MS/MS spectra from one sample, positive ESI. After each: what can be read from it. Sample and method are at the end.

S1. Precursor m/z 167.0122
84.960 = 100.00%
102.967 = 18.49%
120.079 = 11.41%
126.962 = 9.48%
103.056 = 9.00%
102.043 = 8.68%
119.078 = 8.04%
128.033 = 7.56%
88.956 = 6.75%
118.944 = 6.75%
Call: Likely inorganic or metal-containing ion. This scan alone may not settle the call. Estimated probability 0.73. Elutes at 2.1 min.

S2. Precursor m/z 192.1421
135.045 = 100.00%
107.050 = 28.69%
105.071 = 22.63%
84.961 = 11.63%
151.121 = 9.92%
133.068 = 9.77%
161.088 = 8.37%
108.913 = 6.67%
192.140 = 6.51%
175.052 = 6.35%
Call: Unknown. Elutes at 2.3 min.

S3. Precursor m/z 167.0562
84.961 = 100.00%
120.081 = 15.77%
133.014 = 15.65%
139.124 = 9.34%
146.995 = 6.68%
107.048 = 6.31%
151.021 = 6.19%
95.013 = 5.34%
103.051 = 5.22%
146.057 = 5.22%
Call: Unknown. Elutes at 2.9 min.

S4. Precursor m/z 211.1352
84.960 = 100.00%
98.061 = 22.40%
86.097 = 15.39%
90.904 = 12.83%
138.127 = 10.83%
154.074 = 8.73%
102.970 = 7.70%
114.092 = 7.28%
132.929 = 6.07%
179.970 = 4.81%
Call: Not annotated. Elutes at 3.8 min.

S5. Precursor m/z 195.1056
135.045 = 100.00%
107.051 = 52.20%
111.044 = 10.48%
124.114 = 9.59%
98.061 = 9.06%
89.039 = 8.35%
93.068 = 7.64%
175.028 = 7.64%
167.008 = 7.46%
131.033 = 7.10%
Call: Unknown. Elutes at 4.4 min.

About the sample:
MS platform: maXis
Sample: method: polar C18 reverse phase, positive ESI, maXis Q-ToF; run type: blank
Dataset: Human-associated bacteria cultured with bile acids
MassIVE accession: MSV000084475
